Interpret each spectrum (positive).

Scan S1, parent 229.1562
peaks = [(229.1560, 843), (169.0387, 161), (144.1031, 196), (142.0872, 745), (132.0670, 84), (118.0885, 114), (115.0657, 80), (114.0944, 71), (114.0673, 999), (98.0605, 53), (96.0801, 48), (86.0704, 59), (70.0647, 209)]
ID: Tentative composition C11H21N2O3+. This scan alone may not settle the call. Eluted at 0.3 min.

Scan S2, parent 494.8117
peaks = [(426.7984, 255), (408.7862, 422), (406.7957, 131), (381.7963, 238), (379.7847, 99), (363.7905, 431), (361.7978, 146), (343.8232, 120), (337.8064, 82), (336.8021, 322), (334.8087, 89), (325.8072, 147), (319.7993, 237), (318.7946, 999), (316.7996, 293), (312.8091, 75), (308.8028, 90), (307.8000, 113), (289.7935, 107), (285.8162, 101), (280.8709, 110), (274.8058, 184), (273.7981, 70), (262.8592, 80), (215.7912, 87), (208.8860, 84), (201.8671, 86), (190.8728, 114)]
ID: Likely inorganic or metal-containing ion. (p = 0.80). Eluted at 10.7 min.

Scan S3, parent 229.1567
peaks = [(229.1561, 999, "precursor"), (170.0824, 39, "C8H12NO3+"), (143.0907, 61), (142.0874, 929, "C7H12NO2+"), (124.0772, 72, "C7H10NO+"), (116.0714, 49, "C5H10NO2+"), (114.0922, 38, "C6H12NO+"), (114.0560, 94, "C5H8NO2+"), (96.0813, 50, "C6H10N+"), (70.0658, 153, "C4H8N+")]
ID: Tentatively Tmap, CC(C(=O)N1CCCC1C(=O)[O-])[N+](C)(C)C (C11H21N2O3, [M]+). (p = 0.68). Eluted at 0.3 min.
Chance of each structure: 0.68 Tmap, CC(C(=O)N1CCCC1C(=O)[O-])[N+](C)(C)C as [M]+; 0.03 C[N+](C)(C)CCC(=O)N1CCCC1C(=O)O as [M]+ (in silico); 0.29 something else

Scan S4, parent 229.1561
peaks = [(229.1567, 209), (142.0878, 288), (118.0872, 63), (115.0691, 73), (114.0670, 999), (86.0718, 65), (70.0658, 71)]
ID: Tentative composition C11H21N2O3+. This scan alone may not settle the call. Eluted at 0.2 min.

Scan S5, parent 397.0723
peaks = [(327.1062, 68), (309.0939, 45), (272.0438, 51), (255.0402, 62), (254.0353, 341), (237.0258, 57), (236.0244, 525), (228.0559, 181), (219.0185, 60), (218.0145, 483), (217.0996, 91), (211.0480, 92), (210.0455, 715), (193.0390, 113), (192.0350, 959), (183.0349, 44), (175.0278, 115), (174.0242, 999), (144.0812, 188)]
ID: Formula candidates: C16H17N2O8S+ (95% of fragment height). If right, neutral C16H16N2O8S, [M+H]+. If C16H17N2O8S+: main product ions: 309.0939 C14H17N2O4S+, 272.0438 C10H10NO8+, 254.0353 C7H12NO7S+, 236.0244 C7H10NO6S+, 218.0145 C7H8NO5S+, 217.0996 C12H13N2O2+, 210.0455 C6H12NO5S+, 192.0350 C6H10NO4S+, 174.0242 C6H8NO3S+, 144.0812 C10H10N+. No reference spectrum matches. Eluted at 1.7 min.

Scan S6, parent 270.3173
peaks = [(270.3177, 999, "precursor"), (254.2511, 37), (187.2276, 55), (186.2227, 408, "C12H28N+"), (184.2081, 28, "C12H26N+"), (102.1295, 43), (100.0762, 18)]
ID: Composition C18H40N+; not identified further. Class: Organonitrogen compounds. This scan alone may not settle the call. (p = 0.97). Eluted at 12.2 min.

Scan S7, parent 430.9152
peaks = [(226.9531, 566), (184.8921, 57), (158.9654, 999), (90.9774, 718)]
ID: Likely inorganic or metal-containing ion. (p = 0.80). Eluted at 12.2 min.

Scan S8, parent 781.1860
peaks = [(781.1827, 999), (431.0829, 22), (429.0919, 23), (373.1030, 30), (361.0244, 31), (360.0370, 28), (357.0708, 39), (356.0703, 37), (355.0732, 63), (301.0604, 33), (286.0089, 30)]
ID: Likely siloxane background ion. This scan alone may not settle the call. (p = 0.93). Eluted at 10.0 min.

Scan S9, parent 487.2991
peaks = [(431.2333, 123), (377.1782, 47), (376.1750, 213), (375.1728, 999, "C21H28O4P+"), (320.1135, 83), (319.1122, 700, "C17H20O4P+"), (263.0485, 421, "C13H12O4P+")]
ID: Tentatively CC(C)(C)c1cc2c(c(C(C)(C)C)c1)OP(=O)(O)Oc1c(cc(C(C)(C)C)cc1C(C)(C)C)C2 (C29H43O4P, [M+H]+). Class: Organic phosphoric acids and derivatives. (p = 0.53). Eluted at 7.8 min.
Chance of each structure for C29H43O4P [M+H]+: 0.53 CC(C)(C)c1cc2c(c(C(C)(C)C)c1)OP(=O)(O)Oc1c(cc(C(C)(C)C)cc1C(C)(C)C)C2; 0.04 CC(C)(C)c1ccc2c(C(C)(C)C)c1Cc1c(C(C)(C)C)ccc(c1C(C)(C)C)OP(=O)(O)O2; 0.04 COP1(=O)Oc2c(cc(C(C)(C)C)cc2C(C)(C)C)-c2cc(C(C)(C)C)cc(C(C)(C)C)c2O1; 0.04 CC(C)(C)c1cc2c(c(C(C)(C)C)c1)Cc1c(cc(C(C)(C)C)cc1C(C)(C)C)OP(=O)(O)O2; 0.35 something else

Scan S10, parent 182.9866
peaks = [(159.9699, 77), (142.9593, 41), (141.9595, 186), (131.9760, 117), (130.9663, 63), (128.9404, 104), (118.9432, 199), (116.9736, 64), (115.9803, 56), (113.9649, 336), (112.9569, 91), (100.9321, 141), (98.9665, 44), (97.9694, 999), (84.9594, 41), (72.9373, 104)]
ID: Likely inorganic or metal-containing ion. (p = 0.80). Eluted at 12.3 min.

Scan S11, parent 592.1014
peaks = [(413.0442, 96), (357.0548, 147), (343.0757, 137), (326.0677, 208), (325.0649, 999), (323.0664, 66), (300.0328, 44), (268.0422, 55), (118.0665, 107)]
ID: Formula candidates: C22H26NO16S+ (100% of fragment height). If C22H26NO16S+: fragment formulas: 357.0548 C7H17O16+, 325.0649 C7H17O14+, 323.0664 C8H19O11S+, 118.0665 C8H8N+. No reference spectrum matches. Eluted at 1.7 min.

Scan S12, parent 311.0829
peaks = [(311.0809, 128, "precursor"), (245.1053, 103, "C12H13N4O2+"), (230.0808, 43), (218.0247, 79, "C6H8N3O4S+ (piece *S(=O)(=O)Nc1cc(OC)nc(OC)n1)"), (173.0600, 85), (157.0810, 80), (156.0783, 999, "C6H10N3O2+ (piece *Nc1cc(OC)nc(OC)n1)"), (156.0126, 343, "C6H6NO2S+ (piece *S(=O)(=O)c1ccc(N)cc1)"), (155.0704, 73), (154.0625, 101, "C6H8N3O2+ (piece *Nc1cc(OC)nc(OC)n1)"), (127.0517, 42, "C5H7N2O2+"), (123.1175, 50, "C9H15+"), (108.0453, 395, "C6H6NO+"), (92.0507, 193, "C6H6N+ (piece *c1ccc(N)cc1)"), (85.0291, 169, "C4H5O2+")]
ID: [M+H]+ of C12H14N4O4S, probably Sulfadimethoxine, COc1cc(NS(=O)(=O)c2ccc(N)cc2)nc(OC)n1. Class: Benzene and substituted derivatives. (p = 0.78). Eluted at 3.9 min.
Chance of each structure for C12H14N4O4S [M+H]+: 0.78 Sulfadimethoxine, COc1cc(NS(=O)(=O)c2ccc(N)cc2)nc(OC)n1; 0.09 sulphamoprine, COc1cc(OC)nc(NS(=O)(=O)c2ccc(N)cc2)n1; 0.05 Sulfadoxine, COc1ncnc(NS(=O)(=O)c2ccc(N)cc2)c1OC; 0.08 something else

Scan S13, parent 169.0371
peaks = [(169.0365, 354, "precursor"), (153.0139, 47), (152.0100, 405), (151.0259, 50, "C5H3N4O2+"), (141.0417, 440, "C4H5N4O2+"), (126.0302, 233, "C4H4N3O2+"), (124.0151, 135, "C4H2N3O2+"), (123.0314, 45, "C4H3N4O+"), (98.0359, 88, "C3H4N3O+"), (96.0197, 293, "C3H2N3O+"), (86.0617, 47), (85.0594, 999), (70.0387, 95), (69.0112, 84), (67.0170, 107)]
ID: Tentatively Uric acid, O=c1[nH]c(=O)c2[nH]c(O)nc2[nH]1 (C5H4N4O3, [M+H]+). Class: Imidazopyrimidines. (p = 0.62). Eluted at 0.3 min.
Chance of each structure for C5H4N4O3 [M+H]+: 0.62 Uric acid, O=c1[nH]c(=O)c2[nH]c(O)nc2[nH]1; 0.09 2,4-dihydro-1H-pyrazolo[4,3-d]pyrimidine-3,5,7-trione, O=c1[nH]c(=O)c2[nH][nH]c(=O)c2[nH]1; 0.07 7-hydroxy-3,9-dihydropurine-2,8-dione, O=c1ncc2c([nH]1)[nH]c(=O)n2O; 0.06 3-hydroxy-7,9-dihydropurine-2,8-dione, O=c1[nH]c2cnc(=O)n(O)c2[nH]1; 0.04 (2,4,6-trioxo-1,3-diazinan-5-yl)cyanamide, N#CNC1C(=O)NC(=O)NC1=O; 0.12 something else

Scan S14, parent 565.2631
peaks = [(563.2457, 411), (405.2245, 74), (388.2187, 181), (387.2151, 999, "C21H32NaO5+"), (199.0228, 261, "C6H8NaO6+")]
ID: Likely formula C27H42O11 ([M+Na]+, ion C27H42NaO11+). Class: Steroids and steroid derivatives. This scan alone may not settle the call. (p = 0.90). Eluted at 4.1 min.
Chance of each structure for C27H42O11 [M+Na]+: 0.19 Cortolone-3-glucuronide, CC12CC(OC3OC(C(=O)O)C(O)C(O)C3O)CCC1CCC1C2C(=O)CC2(C)C1CCC2(O)C(O)CO; 0.10 CC12CCC(O)CC1CCC1C2C(O)CC2(C)C1CCC2(O)C(=O)COC1OC(C(=O)O)C(O)C(O)C1O; 0.07 CC12CCC(OC3OC(C(=O)O)C(O)C(O)C3O)CC1CCC1C2C(O)CC2(C)C1CCC2(O)C(=O)CO; 0.05 CC12CC(=O)C(OC3OC(C(=O)O)C(O)C(O)C3O)CC1CCC1C2C(O)CC2(C)C1CCC2(O)CCO; 0.59 something else

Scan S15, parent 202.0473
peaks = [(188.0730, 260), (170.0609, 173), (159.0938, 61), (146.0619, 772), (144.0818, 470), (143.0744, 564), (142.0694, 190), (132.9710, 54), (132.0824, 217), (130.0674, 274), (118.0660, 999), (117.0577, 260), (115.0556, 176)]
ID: Low-mass fragments fit 118.0660 C8H8N+. Formula: undetermined. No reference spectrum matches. Eluted at 1.0 min.

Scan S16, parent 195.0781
peaks = [(122.0341, 42), (121.0305, 386), (120.0451, 999, "C7H6NO+ (piece *C(=O)c1ccc(N)cc1)"), (92.0501, 579, "C6H6N+ (piece *c1ccc(N)cc1)"), (65.0404, 51)]
ID: [M+H]+ of C9H10N2O3, probably 4-Aminohippuric acid, Nc1ccc(C(=O)NCC(=O)O)cc1. Class: Benzene and substituted derivatives. (p = 0.82). Eluted at 0.8 min.
Chance of each structure for C9H10N2O3 [M+H]+: 0.82 4-Aminohippuric acid, Nc1ccc(C(=O)NCC(=O)O)cc1; 0.18 something else

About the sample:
Sample origin: Homo sapiens
MS platform: maXis
Treatment: after probiotic supplement
Material: urine
Method: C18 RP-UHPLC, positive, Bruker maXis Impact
Clinical group: pregnant
Study: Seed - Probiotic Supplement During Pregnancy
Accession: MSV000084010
